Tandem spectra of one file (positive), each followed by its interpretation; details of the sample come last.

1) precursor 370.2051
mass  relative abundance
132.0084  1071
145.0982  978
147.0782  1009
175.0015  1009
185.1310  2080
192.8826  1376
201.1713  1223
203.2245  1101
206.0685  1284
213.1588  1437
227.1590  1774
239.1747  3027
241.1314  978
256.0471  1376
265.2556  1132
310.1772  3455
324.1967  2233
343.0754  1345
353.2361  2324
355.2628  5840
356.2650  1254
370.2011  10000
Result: Best ion formula, uncertain: C19H32NO4S+. This scan alone may not settle the call. Much of the strong signal is not assigned to this ion. RT = 278 s

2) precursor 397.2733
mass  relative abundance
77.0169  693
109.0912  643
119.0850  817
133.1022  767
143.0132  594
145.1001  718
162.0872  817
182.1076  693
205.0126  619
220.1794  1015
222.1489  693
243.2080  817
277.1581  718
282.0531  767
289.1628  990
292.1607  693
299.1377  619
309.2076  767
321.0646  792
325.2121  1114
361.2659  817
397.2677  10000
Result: Best ion formula, uncertain: C26H37O3+. RT = 267 s

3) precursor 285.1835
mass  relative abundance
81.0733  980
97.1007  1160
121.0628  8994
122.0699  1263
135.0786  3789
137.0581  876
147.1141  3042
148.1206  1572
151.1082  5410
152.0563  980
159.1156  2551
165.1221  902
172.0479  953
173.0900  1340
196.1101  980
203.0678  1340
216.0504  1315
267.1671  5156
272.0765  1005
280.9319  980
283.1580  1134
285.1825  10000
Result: Tentatively Androsta-1,4-Dien-3,17-Dione, CC12C=CC(=O)C=C1CCC1C2CCC2(C)C(=O)CCC12 (C19H24O2, [M+H]+). RT = 266 s

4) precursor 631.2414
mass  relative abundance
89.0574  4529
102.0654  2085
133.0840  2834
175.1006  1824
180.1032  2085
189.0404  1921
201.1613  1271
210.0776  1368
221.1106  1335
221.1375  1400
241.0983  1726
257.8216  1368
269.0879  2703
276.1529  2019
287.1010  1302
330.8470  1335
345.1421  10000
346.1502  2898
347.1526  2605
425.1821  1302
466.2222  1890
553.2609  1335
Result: No confident match or formula. RT = 265 s

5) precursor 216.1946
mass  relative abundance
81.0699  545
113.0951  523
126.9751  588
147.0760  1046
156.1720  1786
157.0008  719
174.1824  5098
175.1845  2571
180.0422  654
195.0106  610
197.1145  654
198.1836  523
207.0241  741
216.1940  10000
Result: Best ion formula, uncertain: C12H26NO2+. RT = 268 s

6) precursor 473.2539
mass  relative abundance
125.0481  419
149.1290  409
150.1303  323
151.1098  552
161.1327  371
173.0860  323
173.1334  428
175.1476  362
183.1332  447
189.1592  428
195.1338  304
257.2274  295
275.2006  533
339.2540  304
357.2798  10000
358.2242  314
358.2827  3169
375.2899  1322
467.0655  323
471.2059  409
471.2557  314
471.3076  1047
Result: Ion C24H41O7S+, likely [M+H]+ of C24H40O7S; structure open. Likely class: Steroids and steroid derivatives. Estimated probability 0.88. RT = 266 s.
Peak assignments: m/z 357.2798 C21H41O2S+ (loss of C3O5); m/z 275.2006 C15H31O2S+ (loss of C9H10O5); m/z 173.1334 C10H21S+; m/z 151.1098 C10H15O+

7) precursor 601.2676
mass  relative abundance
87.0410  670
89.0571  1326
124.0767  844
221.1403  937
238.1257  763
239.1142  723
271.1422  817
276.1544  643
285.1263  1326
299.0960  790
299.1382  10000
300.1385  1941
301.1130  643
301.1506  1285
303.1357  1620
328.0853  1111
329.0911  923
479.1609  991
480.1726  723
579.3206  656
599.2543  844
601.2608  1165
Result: Best ion formula, uncertain: C33H37N4O7+. This scan alone may not settle the call. Estimated probability 0.79. RT = 272 s.
Peak assignments: m/z 303.1357 C21H19O2+; m/z 301.1506 C17H21N2O3+; m/z 300.1385 C12H20N4O5+•; m/z 299.0960 C11H15N4O6+; m/z 285.1263 C21H17O+; m/z 271.1422 C16H19N2O2+; m/z 239.1142 C15H15N2O+; m/z 238.1257 C9H20NO6+

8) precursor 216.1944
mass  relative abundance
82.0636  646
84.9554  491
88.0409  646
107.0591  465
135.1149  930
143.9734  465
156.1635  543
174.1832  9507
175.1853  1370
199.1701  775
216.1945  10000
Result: Best ion formula, uncertain: C12H26NO2+. Estimated probability 0.74. RT = 269 s.
Possible structures for C12H25NO2 [M+H]+ (probability): 4-(hexylamino)butyl acetate, CCCCCCNCCCCOC(C)=O: 15%; not listed: 85%
Peak assignments: m/z 216.1945 C12H26NO2+ precursor; m/z 174.1832 C10H24NO+ (loss of C2H2O); m/z 135.1149 C10H15+ (loss of C2H11NO2); m/z 82.0636 C5H8N+ (loss of C7H18O2)

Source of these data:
Source: Homo sapiens
Instrument: maXis impact HD
Sample: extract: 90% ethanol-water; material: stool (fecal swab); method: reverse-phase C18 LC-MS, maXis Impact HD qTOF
Study: American Gut Phase 1 - Metabolomics
Repository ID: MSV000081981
